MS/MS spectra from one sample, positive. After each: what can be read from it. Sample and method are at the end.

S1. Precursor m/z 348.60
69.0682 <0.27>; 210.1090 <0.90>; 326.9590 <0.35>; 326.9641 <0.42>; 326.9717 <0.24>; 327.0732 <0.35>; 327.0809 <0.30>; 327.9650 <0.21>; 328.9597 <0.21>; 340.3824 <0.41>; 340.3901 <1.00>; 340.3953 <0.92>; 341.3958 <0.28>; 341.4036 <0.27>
Not annotated. Elutes at 24.7 min.

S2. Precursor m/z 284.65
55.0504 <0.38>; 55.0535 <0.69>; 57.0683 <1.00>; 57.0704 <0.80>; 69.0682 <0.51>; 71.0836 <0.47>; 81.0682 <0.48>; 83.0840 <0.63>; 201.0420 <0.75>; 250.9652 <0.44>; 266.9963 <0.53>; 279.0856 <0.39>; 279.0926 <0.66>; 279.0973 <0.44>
Unknown. Elutes at 24.7 min.

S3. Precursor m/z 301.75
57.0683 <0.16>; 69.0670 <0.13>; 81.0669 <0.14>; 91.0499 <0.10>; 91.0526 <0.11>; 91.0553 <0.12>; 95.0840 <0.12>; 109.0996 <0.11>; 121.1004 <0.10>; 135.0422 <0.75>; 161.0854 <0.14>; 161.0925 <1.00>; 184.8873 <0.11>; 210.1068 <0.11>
No confident match or formula. Elutes at 24.8 min.

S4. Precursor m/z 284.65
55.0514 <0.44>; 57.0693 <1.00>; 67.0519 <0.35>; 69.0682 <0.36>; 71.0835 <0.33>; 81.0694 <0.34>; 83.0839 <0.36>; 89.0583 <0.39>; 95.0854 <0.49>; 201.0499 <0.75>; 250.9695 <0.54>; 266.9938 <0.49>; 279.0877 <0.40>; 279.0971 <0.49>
No confident match or formula. Elutes at 24.8 min.

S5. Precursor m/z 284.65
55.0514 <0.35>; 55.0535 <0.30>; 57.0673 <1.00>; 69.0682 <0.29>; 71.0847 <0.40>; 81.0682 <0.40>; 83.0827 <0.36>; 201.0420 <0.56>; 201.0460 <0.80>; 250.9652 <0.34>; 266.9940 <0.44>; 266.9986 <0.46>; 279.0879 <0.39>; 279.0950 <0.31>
Unassigned. Elutes at 24.7 min.

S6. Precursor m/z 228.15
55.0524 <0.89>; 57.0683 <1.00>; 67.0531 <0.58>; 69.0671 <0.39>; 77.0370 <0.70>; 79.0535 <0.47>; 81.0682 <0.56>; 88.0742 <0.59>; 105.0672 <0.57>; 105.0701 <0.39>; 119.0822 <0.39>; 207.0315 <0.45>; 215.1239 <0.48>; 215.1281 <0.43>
By mass alone: 105.0701 C8H9+. Elutes at 24.7 min.

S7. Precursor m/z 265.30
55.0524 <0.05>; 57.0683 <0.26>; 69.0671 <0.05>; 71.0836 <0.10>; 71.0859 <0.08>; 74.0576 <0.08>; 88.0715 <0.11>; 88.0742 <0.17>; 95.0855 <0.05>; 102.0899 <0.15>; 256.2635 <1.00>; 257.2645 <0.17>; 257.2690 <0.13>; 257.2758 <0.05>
Unknown. Elutes at 24.7 min.

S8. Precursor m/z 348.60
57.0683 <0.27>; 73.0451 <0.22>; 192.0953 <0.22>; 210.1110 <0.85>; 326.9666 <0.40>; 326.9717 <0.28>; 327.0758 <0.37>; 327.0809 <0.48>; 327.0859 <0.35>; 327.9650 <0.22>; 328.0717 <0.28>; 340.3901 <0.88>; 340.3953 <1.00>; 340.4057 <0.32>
No annotation. Elutes at 24.8 min.

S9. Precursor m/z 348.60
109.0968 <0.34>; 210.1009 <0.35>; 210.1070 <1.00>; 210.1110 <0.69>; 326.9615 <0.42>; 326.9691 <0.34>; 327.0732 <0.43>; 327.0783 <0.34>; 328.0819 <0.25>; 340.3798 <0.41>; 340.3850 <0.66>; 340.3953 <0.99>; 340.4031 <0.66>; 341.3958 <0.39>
No confident match or formula. Elutes at 24.7 min.

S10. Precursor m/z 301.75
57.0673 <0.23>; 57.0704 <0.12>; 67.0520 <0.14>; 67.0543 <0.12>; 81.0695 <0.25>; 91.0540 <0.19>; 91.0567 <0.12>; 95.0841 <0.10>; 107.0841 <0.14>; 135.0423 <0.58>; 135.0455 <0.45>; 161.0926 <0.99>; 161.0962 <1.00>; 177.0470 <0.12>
By mass alone: 91.0540 C7H7+, 81.0695 C6H9+, 67.0543 C5H7+. Often a marker: 91.0540 (benzyl or tropylium); isomers are possible. Elutes at 24.7 min.

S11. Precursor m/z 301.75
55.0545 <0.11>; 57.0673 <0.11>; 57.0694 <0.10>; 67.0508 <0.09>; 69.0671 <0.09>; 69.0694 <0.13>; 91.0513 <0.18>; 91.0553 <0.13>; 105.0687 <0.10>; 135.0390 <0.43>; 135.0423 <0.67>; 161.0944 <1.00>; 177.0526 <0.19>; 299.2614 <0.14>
By mass alone: 55.0545 C4H7+. Elutes at 24.8 min.

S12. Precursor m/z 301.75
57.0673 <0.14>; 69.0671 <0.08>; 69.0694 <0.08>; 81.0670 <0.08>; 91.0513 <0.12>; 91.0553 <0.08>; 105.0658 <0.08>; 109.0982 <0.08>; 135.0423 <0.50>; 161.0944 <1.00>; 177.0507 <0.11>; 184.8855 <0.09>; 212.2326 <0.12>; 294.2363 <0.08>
Not annotated. Elutes at 24.7 min.

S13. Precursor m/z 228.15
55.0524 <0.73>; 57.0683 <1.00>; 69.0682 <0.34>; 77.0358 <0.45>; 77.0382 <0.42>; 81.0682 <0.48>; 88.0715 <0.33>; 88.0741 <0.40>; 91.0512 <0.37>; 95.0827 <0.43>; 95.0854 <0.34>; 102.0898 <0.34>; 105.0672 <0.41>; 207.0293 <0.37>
By mass alone: 95.0854 C7H11+, 77.0382 C6H5+. Elutes at 24.8 min.

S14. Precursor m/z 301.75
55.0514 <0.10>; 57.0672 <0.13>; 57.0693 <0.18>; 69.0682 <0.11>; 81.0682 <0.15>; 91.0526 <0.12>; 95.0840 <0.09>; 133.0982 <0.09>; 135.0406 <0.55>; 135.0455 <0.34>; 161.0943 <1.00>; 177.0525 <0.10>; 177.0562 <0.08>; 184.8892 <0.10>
Unknown. Elutes at 24.8 min.

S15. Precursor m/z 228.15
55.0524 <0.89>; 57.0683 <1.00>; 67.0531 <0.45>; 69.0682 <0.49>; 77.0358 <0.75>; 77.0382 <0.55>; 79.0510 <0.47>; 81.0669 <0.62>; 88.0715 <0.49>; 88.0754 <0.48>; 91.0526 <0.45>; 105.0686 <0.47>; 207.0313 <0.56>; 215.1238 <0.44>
By mass alone: 77.0382 C6H5+. Elutes at 24.8 min.

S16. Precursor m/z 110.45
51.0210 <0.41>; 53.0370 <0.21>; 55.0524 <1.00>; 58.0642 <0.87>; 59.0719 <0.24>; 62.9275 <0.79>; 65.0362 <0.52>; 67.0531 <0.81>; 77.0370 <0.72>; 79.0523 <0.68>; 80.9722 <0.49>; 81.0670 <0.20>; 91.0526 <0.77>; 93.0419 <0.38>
No confident match or formula. Elutes at 24.7 min.

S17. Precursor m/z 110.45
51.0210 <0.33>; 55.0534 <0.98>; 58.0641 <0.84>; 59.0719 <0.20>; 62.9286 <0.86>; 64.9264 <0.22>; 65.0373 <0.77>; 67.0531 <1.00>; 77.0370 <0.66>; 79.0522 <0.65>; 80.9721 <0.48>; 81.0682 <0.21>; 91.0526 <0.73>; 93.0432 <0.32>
Unknown. Elutes at 24.8 min.

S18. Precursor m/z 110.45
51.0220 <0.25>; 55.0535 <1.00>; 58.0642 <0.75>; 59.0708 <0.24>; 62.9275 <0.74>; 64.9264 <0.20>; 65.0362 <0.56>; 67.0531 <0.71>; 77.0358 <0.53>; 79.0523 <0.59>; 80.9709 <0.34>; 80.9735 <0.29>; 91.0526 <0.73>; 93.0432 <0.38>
No annotation. Elutes at 24.8 min.

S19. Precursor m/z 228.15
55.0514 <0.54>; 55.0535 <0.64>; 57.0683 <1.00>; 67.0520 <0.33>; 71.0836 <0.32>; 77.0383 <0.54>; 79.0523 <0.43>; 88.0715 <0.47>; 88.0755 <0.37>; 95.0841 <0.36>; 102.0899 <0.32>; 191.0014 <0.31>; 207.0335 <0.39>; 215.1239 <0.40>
By mass alone: 77.0383 C6H5+. Elutes at 24.8 min.

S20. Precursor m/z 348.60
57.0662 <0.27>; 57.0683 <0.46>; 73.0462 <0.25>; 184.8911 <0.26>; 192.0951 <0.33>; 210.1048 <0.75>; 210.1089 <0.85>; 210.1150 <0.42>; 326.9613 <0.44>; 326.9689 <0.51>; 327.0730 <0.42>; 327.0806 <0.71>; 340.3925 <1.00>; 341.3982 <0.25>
Not annotated. Elutes at 24.8 min.

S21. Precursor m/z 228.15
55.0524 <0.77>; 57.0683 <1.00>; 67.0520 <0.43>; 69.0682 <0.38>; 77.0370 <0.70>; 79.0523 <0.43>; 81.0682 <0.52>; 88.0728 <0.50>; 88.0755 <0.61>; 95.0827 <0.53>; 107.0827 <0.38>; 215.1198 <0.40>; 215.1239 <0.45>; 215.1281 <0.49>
Unassigned. Elutes at 24.7 min.

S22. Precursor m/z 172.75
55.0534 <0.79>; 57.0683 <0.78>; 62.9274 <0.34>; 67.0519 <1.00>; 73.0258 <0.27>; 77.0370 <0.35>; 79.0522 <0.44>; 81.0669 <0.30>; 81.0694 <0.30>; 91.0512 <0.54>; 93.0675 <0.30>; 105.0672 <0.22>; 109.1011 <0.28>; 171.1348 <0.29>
No annotation. Elutes at 24.8 min.

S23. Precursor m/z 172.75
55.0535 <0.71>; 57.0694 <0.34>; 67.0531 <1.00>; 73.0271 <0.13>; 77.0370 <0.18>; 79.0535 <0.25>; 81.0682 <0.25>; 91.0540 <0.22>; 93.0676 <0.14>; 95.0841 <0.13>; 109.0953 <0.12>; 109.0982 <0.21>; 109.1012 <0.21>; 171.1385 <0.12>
No confident match or formula. Elutes at 24.7 min.

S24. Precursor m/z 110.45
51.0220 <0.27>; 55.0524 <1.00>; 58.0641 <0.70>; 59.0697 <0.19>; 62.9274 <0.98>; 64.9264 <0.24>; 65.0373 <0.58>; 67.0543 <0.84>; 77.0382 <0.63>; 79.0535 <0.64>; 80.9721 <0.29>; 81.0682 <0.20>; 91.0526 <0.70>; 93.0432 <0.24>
Unknown. Elutes at 24.8 min.

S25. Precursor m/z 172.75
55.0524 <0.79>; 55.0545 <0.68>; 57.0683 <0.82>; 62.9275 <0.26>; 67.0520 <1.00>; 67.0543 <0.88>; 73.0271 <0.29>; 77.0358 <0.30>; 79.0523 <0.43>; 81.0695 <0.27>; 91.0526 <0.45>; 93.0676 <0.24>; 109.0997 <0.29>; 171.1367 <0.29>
No confident match or formula. Elutes at 24.7 min.

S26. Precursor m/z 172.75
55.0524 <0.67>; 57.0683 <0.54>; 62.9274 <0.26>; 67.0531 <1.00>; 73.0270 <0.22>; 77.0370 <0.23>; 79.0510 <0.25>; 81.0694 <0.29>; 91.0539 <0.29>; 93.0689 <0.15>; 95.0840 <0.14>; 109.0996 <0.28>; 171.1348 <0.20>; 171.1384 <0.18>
No confident match or formula. Elutes at 24.8 min.

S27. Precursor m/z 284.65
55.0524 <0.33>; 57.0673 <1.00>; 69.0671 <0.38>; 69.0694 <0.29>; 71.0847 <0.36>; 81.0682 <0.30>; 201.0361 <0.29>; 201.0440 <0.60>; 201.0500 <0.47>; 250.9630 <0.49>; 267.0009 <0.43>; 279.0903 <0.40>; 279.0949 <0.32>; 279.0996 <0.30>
No annotation. Elutes at 24.7 min.

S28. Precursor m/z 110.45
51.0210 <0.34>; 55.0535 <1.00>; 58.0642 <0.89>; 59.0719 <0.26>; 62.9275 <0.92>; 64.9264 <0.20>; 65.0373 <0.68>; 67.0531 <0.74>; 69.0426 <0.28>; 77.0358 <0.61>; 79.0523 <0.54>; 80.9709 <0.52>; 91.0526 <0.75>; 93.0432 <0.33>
No confident match or formula. Elutes at 24.7 min.

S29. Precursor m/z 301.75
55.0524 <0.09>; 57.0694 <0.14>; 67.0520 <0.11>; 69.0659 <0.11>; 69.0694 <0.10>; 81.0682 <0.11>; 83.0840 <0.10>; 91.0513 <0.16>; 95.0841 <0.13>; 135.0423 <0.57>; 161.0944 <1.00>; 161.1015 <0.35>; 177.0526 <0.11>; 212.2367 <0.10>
Unassigned. Elutes at 24.7 min.

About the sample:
Species named by the depositors: Water
Preparation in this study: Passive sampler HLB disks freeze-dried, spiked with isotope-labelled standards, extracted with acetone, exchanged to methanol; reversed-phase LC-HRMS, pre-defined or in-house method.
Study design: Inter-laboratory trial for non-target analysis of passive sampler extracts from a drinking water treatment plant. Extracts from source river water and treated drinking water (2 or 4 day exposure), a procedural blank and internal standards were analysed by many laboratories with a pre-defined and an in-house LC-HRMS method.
This injection: material: river water passive sampler extract; method: pre-defined method, reversed-phase LC-HRMS
